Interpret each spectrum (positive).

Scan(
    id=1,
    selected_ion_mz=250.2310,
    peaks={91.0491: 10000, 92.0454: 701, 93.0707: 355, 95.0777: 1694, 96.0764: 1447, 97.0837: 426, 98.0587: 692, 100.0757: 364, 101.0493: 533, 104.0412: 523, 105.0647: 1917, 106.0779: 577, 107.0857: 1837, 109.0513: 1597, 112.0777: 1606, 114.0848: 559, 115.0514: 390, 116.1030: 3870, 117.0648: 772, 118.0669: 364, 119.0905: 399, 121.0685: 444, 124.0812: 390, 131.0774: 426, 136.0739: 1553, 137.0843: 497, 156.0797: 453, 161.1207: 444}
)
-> No annotation. Observed at 801 s.

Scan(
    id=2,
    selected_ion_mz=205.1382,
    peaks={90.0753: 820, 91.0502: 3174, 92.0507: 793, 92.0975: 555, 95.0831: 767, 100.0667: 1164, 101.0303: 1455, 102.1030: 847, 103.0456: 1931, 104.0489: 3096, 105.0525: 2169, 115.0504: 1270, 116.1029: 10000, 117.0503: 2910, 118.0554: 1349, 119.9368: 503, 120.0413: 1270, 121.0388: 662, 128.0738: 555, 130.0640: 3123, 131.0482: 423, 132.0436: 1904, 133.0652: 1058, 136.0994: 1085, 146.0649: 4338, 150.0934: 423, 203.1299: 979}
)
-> Precursor loses C3H9N to 146.0649. Observed at 803 s.

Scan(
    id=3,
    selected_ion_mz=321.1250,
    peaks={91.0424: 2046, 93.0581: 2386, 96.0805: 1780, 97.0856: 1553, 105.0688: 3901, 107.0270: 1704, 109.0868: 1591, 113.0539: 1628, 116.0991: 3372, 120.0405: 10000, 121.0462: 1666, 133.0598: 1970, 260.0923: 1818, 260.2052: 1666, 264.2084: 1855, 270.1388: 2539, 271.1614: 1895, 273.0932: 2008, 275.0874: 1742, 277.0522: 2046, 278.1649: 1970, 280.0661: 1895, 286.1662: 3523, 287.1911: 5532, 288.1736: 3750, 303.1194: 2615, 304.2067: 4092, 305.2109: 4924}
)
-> Not annotated. Observed at 812 s.

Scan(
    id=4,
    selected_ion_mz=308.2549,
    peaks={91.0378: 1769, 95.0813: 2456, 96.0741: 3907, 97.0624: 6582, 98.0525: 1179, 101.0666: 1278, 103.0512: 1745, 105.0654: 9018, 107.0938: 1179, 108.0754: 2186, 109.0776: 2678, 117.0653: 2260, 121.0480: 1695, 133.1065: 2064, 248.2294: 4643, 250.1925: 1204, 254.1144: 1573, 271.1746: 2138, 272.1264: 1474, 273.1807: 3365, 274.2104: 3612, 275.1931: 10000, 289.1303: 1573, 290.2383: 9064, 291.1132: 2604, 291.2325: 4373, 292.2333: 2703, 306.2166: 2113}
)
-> By mass alone: 91.0378 C3H7O3+. Observed at 815 s.

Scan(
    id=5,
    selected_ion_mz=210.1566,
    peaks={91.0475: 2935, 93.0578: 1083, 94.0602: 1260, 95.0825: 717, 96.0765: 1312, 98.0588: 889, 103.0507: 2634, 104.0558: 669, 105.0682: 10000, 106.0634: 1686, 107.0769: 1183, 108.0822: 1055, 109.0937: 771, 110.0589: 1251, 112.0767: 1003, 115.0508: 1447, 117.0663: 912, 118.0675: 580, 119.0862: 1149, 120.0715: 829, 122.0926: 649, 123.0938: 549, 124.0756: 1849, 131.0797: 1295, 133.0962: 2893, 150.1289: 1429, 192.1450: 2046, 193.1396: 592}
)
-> Precursor loses H2O to 192.1450. Observed at 817 s.

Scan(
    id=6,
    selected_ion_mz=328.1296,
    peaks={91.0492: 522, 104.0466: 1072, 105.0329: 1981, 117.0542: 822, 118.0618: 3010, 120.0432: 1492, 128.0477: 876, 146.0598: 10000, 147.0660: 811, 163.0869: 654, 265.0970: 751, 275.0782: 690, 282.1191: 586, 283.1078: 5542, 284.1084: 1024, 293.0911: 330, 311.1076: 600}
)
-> Fragments: 283.1078 C16H15N2O3+, 146.0598 C9H8NO+, 120.0432 C7H6NO+, 118.0618 C3H8N3O2+, 117.0542 C5H9O3+, 105.0329 C7H5O+. Tentative composition C17H18N3O4+. Observed at 818 s.

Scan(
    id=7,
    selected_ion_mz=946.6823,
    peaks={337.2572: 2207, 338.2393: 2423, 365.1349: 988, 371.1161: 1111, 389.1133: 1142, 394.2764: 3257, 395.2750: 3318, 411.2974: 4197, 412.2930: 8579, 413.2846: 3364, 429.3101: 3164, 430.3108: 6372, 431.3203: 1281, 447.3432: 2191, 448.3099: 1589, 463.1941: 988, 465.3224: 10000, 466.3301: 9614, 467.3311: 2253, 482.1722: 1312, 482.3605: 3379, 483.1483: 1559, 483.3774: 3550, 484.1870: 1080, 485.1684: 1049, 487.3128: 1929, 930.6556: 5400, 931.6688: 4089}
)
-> Likely formula C26H44N2O5 ([2M+NH4]+, ion C52H92N5O10+). Another ion of the same compound would help confirm this. Observed at 819 s.

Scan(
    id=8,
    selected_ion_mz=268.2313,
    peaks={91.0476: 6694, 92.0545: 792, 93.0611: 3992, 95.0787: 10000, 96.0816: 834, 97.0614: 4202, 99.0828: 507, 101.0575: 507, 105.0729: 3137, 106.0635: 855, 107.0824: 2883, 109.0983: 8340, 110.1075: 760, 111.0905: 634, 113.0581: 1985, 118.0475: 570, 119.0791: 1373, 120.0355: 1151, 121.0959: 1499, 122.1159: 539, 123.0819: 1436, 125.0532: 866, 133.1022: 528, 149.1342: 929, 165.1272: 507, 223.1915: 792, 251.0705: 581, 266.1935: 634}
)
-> By mass alone: 149.1342 C11H17+, 121.0959 C4H13N2O2+. Observed at 826 s.

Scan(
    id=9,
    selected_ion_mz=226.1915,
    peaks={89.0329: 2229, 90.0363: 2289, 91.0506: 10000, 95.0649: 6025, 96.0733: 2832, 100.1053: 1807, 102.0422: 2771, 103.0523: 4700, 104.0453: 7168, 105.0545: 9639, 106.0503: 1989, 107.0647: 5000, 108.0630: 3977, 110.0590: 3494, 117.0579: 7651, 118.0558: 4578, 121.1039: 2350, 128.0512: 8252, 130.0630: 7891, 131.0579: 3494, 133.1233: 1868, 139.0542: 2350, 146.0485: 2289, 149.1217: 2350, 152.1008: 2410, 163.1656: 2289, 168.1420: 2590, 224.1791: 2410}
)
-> No confident match or formula. Observed at 828 s.

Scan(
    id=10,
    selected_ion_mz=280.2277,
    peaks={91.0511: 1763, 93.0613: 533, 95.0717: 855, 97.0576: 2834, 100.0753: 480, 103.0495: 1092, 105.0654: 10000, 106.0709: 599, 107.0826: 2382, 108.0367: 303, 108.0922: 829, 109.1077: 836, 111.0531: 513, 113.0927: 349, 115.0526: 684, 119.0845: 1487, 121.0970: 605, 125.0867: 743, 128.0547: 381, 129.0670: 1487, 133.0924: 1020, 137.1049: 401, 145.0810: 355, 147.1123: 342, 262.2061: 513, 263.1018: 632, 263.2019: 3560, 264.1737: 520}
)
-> Fragment formulas: 263.2019 C17H27O2+, 119.0845 C9H11+, 115.0526 C9H7+, 100.0753 C5H10NO+. Tentative composition C17H30NO2+. Some main peaks are unassigned, so the spectrum may be mixed. Observed at 829 s.

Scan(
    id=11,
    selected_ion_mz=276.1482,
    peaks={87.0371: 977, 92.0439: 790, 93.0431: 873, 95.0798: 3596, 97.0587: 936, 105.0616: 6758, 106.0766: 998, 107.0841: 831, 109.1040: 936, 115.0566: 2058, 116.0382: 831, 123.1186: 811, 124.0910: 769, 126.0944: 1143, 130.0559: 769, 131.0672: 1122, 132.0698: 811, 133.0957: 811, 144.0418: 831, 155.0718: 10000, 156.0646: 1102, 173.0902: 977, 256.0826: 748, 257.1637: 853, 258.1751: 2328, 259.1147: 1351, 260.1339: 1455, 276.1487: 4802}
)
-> By mass alone: 133.0957 C5H13N2O2+, 123.1186 C9H15+. Observed at 832 s.

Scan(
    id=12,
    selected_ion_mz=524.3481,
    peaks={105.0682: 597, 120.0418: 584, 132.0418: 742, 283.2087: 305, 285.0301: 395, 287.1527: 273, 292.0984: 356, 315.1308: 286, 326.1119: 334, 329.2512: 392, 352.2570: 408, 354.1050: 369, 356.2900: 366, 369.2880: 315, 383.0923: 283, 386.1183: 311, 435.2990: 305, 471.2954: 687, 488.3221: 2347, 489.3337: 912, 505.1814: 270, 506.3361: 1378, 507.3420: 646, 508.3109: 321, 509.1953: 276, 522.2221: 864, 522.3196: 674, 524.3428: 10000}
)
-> Precursor loses H2O to 506.3361, 2 H2O to 488.3221. Observed at 834 s.

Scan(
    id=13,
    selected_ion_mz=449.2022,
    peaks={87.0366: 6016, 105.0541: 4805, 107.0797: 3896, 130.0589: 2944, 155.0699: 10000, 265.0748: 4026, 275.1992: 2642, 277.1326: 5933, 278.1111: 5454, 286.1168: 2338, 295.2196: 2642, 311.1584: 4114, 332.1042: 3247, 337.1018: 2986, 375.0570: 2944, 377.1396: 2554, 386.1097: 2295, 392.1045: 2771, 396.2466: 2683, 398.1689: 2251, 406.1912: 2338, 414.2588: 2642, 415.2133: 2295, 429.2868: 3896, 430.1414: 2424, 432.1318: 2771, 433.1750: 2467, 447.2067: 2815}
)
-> The ion is C20H33O11+. Another ion of the same compound would help confirm this. Some main peaks are unassigned, so the spectrum may be mixed. Observed at 835 s.

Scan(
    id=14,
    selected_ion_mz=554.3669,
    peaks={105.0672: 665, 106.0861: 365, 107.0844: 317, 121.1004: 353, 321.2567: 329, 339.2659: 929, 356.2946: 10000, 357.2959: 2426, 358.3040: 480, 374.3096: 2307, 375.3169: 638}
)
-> Fragment formulas: 374.3096 C24H40NO2+, 356.2946 C24H38NO+. Likely formula C30H51NO8 ([M+H]+, ion C30H52NO8+). Observed at 838 s.

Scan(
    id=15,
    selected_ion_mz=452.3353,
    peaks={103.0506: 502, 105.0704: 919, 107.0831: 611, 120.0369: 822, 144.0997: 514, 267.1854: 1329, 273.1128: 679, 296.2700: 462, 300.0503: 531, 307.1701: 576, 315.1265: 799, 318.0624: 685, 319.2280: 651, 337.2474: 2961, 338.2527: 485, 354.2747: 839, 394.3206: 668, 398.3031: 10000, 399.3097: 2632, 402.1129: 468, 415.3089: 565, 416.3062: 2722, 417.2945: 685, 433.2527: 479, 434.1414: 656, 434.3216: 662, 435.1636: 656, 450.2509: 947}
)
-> Tentative composition C26H46NO5+. This scan alone may not settle the call. Observed at 842 s.

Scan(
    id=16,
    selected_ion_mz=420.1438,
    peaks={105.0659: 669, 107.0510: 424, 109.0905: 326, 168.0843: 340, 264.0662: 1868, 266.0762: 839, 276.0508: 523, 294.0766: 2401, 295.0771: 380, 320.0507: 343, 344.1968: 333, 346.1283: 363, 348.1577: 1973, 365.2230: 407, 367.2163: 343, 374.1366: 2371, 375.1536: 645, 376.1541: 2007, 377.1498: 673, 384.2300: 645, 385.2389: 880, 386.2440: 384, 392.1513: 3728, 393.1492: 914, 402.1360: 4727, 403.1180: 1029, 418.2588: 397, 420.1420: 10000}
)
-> Candidate ion formulas, none certain: C24H22NO6+ 0.45; C16H26N3O8S+ 0.25; C22H23NNaO6+ 0.23. Precursor loses NH3 to 403.1180, CO2 to 376.1541, CH2O2 to 374.1366. Observed at 843 s.

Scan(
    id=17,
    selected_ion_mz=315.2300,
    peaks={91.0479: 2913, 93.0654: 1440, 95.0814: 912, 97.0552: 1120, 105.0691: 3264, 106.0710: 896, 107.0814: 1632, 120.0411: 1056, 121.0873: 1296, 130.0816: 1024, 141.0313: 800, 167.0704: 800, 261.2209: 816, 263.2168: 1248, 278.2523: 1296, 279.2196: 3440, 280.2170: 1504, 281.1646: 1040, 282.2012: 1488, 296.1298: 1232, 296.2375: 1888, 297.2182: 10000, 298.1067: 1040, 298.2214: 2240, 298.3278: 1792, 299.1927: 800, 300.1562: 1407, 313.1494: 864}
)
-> Tentative composition C21H31O2+. This scan alone may not settle the call. Some main peaks are unassigned, so the spectrum may be mixed. Observed at 845 s.

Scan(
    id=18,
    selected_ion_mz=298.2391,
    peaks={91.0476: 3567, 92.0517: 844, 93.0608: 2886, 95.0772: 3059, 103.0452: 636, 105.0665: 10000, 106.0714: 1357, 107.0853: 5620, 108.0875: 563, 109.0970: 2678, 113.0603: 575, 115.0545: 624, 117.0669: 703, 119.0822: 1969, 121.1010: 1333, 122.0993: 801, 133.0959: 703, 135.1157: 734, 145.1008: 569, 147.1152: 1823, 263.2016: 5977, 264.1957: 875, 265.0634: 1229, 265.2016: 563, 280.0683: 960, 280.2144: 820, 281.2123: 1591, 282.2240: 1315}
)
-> Assigned ions: 281.2123 C17H29O3+, 264.1957 C16H26NO2+, 263.2016 C17H27O2+, 147.1152 C11H15+, 121.1010 C9H13+, 107.0853 C8H11+. Tentative composition C17H32NO3+. Some main peaks are unassigned, so the spectrum may be mixed. Observed at 845 s.

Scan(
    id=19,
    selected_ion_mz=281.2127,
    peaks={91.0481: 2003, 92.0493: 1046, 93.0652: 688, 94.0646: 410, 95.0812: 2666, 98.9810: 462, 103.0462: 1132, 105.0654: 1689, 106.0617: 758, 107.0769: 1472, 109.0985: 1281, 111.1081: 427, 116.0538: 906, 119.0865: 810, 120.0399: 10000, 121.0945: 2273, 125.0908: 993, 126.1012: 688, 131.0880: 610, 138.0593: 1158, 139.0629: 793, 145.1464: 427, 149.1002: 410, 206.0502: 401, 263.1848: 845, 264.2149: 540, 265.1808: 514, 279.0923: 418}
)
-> Tentative composition C17H29O3+. Another ion of the same compound would help confirm this. Some main peaks are unassigned, so the spectrum may be mixed. Observed at 848 s.

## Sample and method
The study covers: Salinispora, Pseudomonas stutzeri, Pseudomonas plecoglossicida, Bacillus velezensis
MS platform: micrOTOF-Q II
Preparation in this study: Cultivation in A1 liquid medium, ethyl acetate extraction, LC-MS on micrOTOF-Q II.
Sample: medium: A1 liquid medium; material: culture extract; extract: ethyl acetate
Title: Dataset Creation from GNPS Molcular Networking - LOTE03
Keywords: Marine, Bacteria
